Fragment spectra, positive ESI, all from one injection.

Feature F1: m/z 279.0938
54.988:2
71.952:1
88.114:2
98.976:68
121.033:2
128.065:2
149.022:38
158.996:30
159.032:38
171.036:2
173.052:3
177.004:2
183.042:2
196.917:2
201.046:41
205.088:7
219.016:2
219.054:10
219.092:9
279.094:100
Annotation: Composition C18H16OP+; not identified further. Much of the strong signal is not assigned to this ion. tR 4.8 min.

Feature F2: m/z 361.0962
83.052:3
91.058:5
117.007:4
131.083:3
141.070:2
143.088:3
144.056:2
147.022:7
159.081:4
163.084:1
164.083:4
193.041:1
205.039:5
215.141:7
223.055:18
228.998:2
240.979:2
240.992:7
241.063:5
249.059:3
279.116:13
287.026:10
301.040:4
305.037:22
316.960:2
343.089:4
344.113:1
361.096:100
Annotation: Ion formula probably C15H23O6P2+. Possibly formed in the source. tR 4.5 min.

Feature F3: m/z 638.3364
223.051:2
335.176:3
453.123:4
509.184:14 "C25H35O7P2+ loss of C8H19N"
565.248:11 "C29H43O7P2+ loss of C4H11N"
621.311:100 "C33H51O7P2+ loss of NH3"
638.337:23 "C33H54NO7P2+ (precursor)"
Annotation: Ion formula probably C33H54NO7P2+. tR 4.6 min.
Candidates for C33H50O7P2 [M+NH4]+, with the chance of each: CC(C)(C)c1ccc(OP2OCC3(CO2)COP(=O)(Oc2ccc(C(C)(C)C)cc2C(C)(C)C)OC3)c(C(C)(C)C)c1 (39%); something else (61%)

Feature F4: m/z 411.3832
67.056:5
69.073:1
81.072:2
88.113:3
100.114:3
101.102:1
109.101:49 "C8H13+"
127.111:12
267.258:2
267.274:5
285.276:2
310.173:5
324.325:2
353.214:10
393.353:5
393.378:12
393.418:2
411.385:100 "C26H51O3+ (precursor)"
Annotation: Ion formula probably C26H51O3+. A better scan would help confirm this. tR 4.5 min.

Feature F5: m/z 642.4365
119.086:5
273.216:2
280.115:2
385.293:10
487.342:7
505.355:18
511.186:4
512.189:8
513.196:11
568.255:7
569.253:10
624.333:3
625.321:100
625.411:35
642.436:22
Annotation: Precursor loses NH3 to 625.411. Low-mass fragments fit 119.086 C9H11+. tR 4.6 min.

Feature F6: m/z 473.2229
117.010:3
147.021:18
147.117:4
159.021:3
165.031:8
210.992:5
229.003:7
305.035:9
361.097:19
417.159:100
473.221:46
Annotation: Ranked ion formulas (unconfirmed): C23H39O6P2+ 0.22. Precursor loses C4H8 to 417.159. tR 4.5 min.

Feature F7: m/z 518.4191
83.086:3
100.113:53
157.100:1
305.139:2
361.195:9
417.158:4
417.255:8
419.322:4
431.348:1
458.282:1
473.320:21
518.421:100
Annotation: Low-mass fragments fit 100.113 C6H14N+, 83.086 C6H11+. tR 4.6 min.

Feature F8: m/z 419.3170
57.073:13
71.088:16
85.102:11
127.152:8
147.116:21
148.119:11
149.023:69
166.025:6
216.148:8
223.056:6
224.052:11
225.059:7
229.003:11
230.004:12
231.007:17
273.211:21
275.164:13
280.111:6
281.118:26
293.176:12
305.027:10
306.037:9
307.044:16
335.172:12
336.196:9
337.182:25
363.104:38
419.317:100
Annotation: Composition C26H43O4+; not identified further. tR 4.5 min.

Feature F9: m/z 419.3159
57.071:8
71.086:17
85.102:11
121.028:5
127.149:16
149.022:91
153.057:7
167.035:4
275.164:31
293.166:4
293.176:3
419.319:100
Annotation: Likely Diisononyl phthalate, CC(C)CCCCCCOC(=O)c1ccccc1C(=O)OCCCCCCC(C)C or a close isomer (C26H42O4, [M+H]+). tR 4.8 min.

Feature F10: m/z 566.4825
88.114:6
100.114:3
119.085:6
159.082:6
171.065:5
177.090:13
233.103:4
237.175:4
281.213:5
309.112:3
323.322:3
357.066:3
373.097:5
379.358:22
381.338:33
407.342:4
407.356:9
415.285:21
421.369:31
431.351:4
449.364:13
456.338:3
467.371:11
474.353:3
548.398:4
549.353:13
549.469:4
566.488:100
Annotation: Low-mass fragments fit 119.085 C9H11+. tR 4.4 min.

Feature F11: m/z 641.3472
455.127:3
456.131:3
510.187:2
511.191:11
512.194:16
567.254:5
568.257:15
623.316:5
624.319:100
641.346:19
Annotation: Precursor loses NH3 to 624.319. tR 4.6 min.

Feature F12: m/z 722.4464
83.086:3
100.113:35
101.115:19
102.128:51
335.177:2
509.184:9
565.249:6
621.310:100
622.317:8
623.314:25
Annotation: Ranked ion formulas (unconfirmed): C32H69NO14P+ 0.10. Low-mass fragments fit 102.128 C6H16N+, 100.113 C6H14N+. tR 4.6 min.

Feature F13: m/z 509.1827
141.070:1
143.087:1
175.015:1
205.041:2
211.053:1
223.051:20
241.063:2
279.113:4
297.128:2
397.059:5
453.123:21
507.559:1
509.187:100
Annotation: Likely metal adduct ion. tR 4.7 min.

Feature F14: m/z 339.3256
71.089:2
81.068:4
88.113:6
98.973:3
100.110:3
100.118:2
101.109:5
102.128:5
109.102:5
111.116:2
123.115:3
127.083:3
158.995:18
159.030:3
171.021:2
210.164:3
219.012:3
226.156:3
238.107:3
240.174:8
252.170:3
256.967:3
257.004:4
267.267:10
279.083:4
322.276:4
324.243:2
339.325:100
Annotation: Ion formula probably C22H43O2+. tR 4.8 min.

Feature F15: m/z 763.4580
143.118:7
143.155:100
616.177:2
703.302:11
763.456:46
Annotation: Low-mass fragments fit 143.155 C8H19N2+, 143.118 C7H15N2O+. tR 4.7 min.

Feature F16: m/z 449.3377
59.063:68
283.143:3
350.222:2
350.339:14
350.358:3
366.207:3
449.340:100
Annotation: Ion formula probably C29H46NaO2+. Another ion of the same compound would help confirm this. tR 4.9 min.

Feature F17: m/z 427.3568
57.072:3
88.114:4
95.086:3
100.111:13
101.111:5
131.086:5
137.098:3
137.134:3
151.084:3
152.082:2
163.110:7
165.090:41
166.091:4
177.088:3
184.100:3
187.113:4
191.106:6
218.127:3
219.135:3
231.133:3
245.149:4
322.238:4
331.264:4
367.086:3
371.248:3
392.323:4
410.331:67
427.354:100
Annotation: Ranked ion formulas (unconfirmed): C24H48ClN4+ 0.10. Precursor loses NH3 to 410.331. Low-mass fragments fit 131.086 C10H11+. tR 4.9 min.

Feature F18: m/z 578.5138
100.110:4
245.225:3
263.236:6 "C18H31O+"
265.214:4
279.228:5
307.255:3
335.297:5
377.341:4 "C25H45O2+"
419.385:4
449.359:6
465.045:3
479.376:2
481.086:4
522.105:5
522.122:2
525.468:8 "C36H61O2+ loss of 2 H2O + NH3"
534.452:5 "C33H60NO4+ loss of C3H8"
543.480:26 "C36H63O3+ loss of H2O + NH3"
561.488:100 "C36H65O4+ loss of NH3"
578.513:44 "C36H68NO4+ (precursor)"
Annotation: C36H68NO4+; most likely C36H64O4 as [M+NH4]+. No structure assigned. Likely class: Fatty Acyls. A better scan would help confirm this. tR 4.5 min.

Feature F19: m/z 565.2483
205.041:1
215.143:3 "C15H19O+"
223.051:15 "C11H12O3P+"
241.062:2
271.206:4 "C19H27O+"
279.114:10 "C15H20O3P+"
297.126:2
335.178:6
397.060:4 "C17H19O7P2+ loss of C12H24"
453.124:18 "C21H27O7P2+ loss of C8H16"
509.186:67 "C25H35O7P2+ loss of C4H8"
565.249:100 "C29H43O7P2+ (precursor)"
Annotation: Ion formula probably C29H43O7P2+. tR 4.6 min.

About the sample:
Organism or sample type: Homo sapiens
Study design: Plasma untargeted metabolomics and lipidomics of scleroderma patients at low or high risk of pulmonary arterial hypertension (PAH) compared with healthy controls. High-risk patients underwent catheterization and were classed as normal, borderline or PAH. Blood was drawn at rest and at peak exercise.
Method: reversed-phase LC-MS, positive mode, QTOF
Clinical group: scleroderma, low risk of PAH
Treatment: peak exercise
Material: plasma
Project: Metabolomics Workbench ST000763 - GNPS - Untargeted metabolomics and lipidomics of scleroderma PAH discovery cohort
